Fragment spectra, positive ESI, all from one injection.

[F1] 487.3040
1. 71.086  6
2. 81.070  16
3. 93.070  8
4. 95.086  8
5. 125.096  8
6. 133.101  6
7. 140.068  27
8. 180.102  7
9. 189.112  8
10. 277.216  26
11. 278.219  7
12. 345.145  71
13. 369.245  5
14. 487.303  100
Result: Tentative composition C29H43O6+. A better scan would help confirm this. It comes off at 228 s.

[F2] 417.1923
1. 109.102  7 "C8H13+"
2. 126.091  11
3. 131.085  7 "C10H11+"
4. 157.102  7 "C12H13+"
5. 248.901  8
6. 275.138  8
7. 294.109  11
8. 294.138  10
9. 295.143  21
10. 301.213  37
11. 317.208  28
12. 319.224  100 "C18H32NaO3+ (loss of H2O4S)"
13. 320.227  10
14. 335.218  10 "C18H32NaO4+ (loss of H2O3S)"
Result: Tentative composition C18H34NaO7S+. Another ion of the same compound would help confirm this. It comes off at 227 s.

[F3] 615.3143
1. 146.058  13 "C7H9NNaO+"
2. 148.073  31 "C7H11NNaO+"
3. 189.076  11 "C8H13O5+"
4. 190.084  34 "C9H13NNaO2+"
5. 202.084  100 "C10H13NNaO2+"
6. 313.152  30
7. 315.167  18
8. 325.152  28
9. 365.147  20
10. 366.154  34
11. 490.231  28 "C26H33N3NaO5+"
12. 491.238  17 "C26H34N3NaO5+•"
13. 492.246  15 "C26H35N3NaO5+"
14. 615.315  71 "C33H44N4NaO6+ (precursor)"
Result: [M+Na]+ of C33H44N4O6; best candidate, uncertain: Urobilinogen, CCC1=C(C)C(Cc2[nH]c(Cc3[nH]c(CC4NC(=O)C(C)=C4CC)c(C)c3CCC(=O)O)c(CCC(=O)O)c2C)NC1=O. Class: Tetrapyrroles and derivatives. It comes off at 232 s.
Structure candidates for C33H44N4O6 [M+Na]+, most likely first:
  0.64 Urobilinogen, CCC1=C(C)C(Cc2[nH]c(Cc3[nH]c(CC4NC(=O)C(C)=C4CC)c(C)c3CCC(=O)O)c(CCC(=O)O)c2C)NC1=O
  0.04 CCC1=C(C)C(Cc2[nH]c(Cc3[nH]c(CC4NC(=O)C(CC)=C4C)c(C)c3CCC(=O)O)c(CCC(=O)O)c2C)NC1=O
  0.32 not listed

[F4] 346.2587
1. 60.045  100
2. 139.112  6 "C9H15O+"
3. 142.123  6
4. 155.107  4 "C9H15O2+"
5. 160.133  9 "C8H18NO2+"
6. 173.118  12 "C9H17O3+"
7. 180.102  5 "C10H14NO2+"
8. 196.133  5
9. 211.133  8
10. 232.153  7 "C11H22NO4+"
11. 346.258  20 "C18H36NO5+ (precursor)"
Result: The ion is C18H36NO5+. A better scan would help confirm this. It comes off at 226 s.

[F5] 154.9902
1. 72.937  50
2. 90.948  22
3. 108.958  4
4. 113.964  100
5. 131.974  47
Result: Likely inorganic or metal-containing ion. It comes off at 223 s.

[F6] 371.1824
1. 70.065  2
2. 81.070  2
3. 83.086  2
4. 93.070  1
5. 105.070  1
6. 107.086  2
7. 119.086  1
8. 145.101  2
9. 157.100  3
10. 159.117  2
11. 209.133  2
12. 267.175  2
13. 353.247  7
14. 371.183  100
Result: By mass alone: 159.117 C12H15+, 157.100 C12H13+, 145.101 C11H13+, 119.086 C9H11+, 107.086 C8H11+, 105.070 C8H9+, 93.070 C7H9+, 83.086 C6H11+, 81.070 C6H9+, 70.065 C4H8N+. It comes off at 231 s.

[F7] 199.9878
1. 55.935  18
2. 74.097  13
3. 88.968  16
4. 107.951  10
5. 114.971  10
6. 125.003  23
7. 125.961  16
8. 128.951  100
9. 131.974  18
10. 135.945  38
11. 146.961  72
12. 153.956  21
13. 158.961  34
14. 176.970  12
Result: Likely inorganic or metal-containing ion. It comes off at 225 s.

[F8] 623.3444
1. 140.068  34
2. 180.103  9 "C10H14NO2+"
3. 275.135  4
4. 299.139  21 "C17H19N2O3+"
5. 301.154  22 "C17H21N2O3+"
6. 343.165  45 "C19H23N2O4+"
7. 344.172  52 "C19H24N2O4+•"
8. 345.179  4 "C19H25N2O4+"
9. 394.215  4
10. 466.234  100 "C26H32N3O5+"
11. 467.238  38
12. 468.251  23
13. 591.320  43 "C33H43N4O6+ (loss of CH4O)"
14. 592.321  13
Result: Tentative composition C34H47N4O7+. A better scan would help confirm this. It comes off at 227 s.

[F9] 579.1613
1. 136.076  54 "C8H10NO+"
2. 171.011  33 "C7H7O3S+"
3. 236.107  4 "C16H14NO+"
4. 272.037  11 "C14H10NO3S+"
5. 284.142  6 "C21H18N+"
6. 288.068  25 "C15H14NO3S+"
7. 306.079  20 "C15H16NO4S+"
8. 313.168  4
9. 327.185  8 "C23H23N2+"
10. 328.192  10 "C20H26NO3+"
11. 393.126  15 "C22H21N2O3S+"
12. 409.157  5
13. 458.072  10 "C22H20NO6S2+"
14. 579.162  100 "C30H31N2O6S2+ (precursor)"
Result: The ion is C30H31N2O6S2+. It comes off at 233 s.
Structure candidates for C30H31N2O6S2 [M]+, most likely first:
  0.30 CCNc1ccc(C(=C2C=CC(=[N+](CC)Cc3cccc(S(=O)(=O)O)c3)C=C2)c2ccccc2S(=O)(=O)O)cc1
  0.70 not listed

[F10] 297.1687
1. 105.070  5 "C8H9+"
2. 121.101  15 "C9H13+"
3. 124.076  9
4. 170.081  22
5. 173.132  9 "C13H17+"
6. 197.132  12 "C15H17+"
7. 215.143  17 "C15H19O+ (loss of CH6O4)"
8. 226.039  6
9. 232.928  22
10. 233.154  100 "C15H21O2+ (loss of CH2O2 + H2O)"
11. 234.157  6
12. 250.939  11
13. 251.162  17
14. 261.148  5 "C16H21O3+ (loss of 2 H2O)"
Result: Tentative composition C16H25O5+. It comes off at 229 s.

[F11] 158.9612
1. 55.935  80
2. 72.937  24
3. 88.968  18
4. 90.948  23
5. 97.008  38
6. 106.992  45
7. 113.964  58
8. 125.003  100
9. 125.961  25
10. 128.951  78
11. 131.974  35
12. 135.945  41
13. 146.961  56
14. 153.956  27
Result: Likely inorganic or metal-containing ion. It comes off at 222 s.

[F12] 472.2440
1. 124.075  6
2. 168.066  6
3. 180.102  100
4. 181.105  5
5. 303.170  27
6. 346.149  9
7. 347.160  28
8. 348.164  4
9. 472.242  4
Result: Candidate ion formulas, none certain: C25H34N3O6+, score 0.45. By mass alone: 168.066 C8H10NO3+. It comes off at 228 s.

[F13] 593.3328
1. 83.086  4
2. 126.091  5 "C7H12NO+"
3. 166.086  12 "C9H12NO2+"
4. 180.102  7 "C10H14NO2+"
5. 271.143  4
6. 285.159  9 "C17H21N2O2+"
7. 343.165  46 "C19H23N2O4+"
8. 344.172  100 "C19H24N2O4+•"
9. 345.180  47 "C19H25N2O4+"
10. 346.184  3
11. 468.249  30 "C26H34N3O5+"
12. 469.254  8
13. 470.264  8 "C26H36N3O5+"
14. 593.333  32 "C33H45N4O6+ (precursor)"
Result: Likely formula C33H44N4O6 ([M+H]+, ion C33H45N4O6+). Class: Tetrapyrroles and derivatives. It comes off at 230 s.
Structure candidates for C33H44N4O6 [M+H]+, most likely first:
  0.12 CCC1=C(C)C(=O)NC1CC1=NC(=Cc2[nH]c(CC3NC(=O)C(CC)C3C)c(C)c2CCC(=O)O)C(CCC(=O)O)=C1C (in silico)
  0.04 CCC=C(C)C(Cc1[nH]c(C=C2N=C(CC3NC(=O)C(C)=C3CC)C(C)=C2CCC(=O)O)c(CCC(=O)O)c1C)NC=O
  0.84 not listed

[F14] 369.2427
1. 81.070  24 "C6H9+"
2. 95.085  27 "C7H11+"
3. 145.101  21 "C11H13+"
4. 195.117  34 "C15H15+"
5. 209.132  31 "C16H17+"
6. 223.149  22 "C17H19+"
7. 267.174  38 "C19H23O+"
8. 268.178  30
9. 269.180  78
10. 273.184  22 "C18H25O2+ (loss of C6H8O)"
11. 287.198  23
12. 309.183  45
13. 333.205  42
14. 351.232  100 "C24H31O2+ (loss of H2O)"
Result: Tentative composition C24H33O3+. A better scan would help confirm this. It comes off at 229 s.

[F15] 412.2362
1. 67.055  26 "C5H7+"
2. 81.070  45 "C6H9+"
3. 95.086  45 "C7H11+"
4. 97.101  39 "C7H13+"
5. 99.081  20 "C6H11O+"
6. 107.086  23 "C8H11+"
7. 109.101  22 "C8H13+"
8. 125.096  63 "C8H13O+"
9. 161.133  16 "C12H17+"
10. 189.112  94 "C9H17O4+"
11. 277.216  100
12. 279.231  54
13. 297.184  22
14. 377.140  18
Result: Tentative composition C18H38NO7S+. It comes off at 224 s.

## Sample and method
Source: Mus musculus
MS platform: Q Exactive
Preparation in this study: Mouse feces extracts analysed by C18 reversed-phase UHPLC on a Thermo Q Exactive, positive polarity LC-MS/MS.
Sample metadata: material: feces; genotype: wild type; medium: high-fat diet
Project: SEED - Fpr1
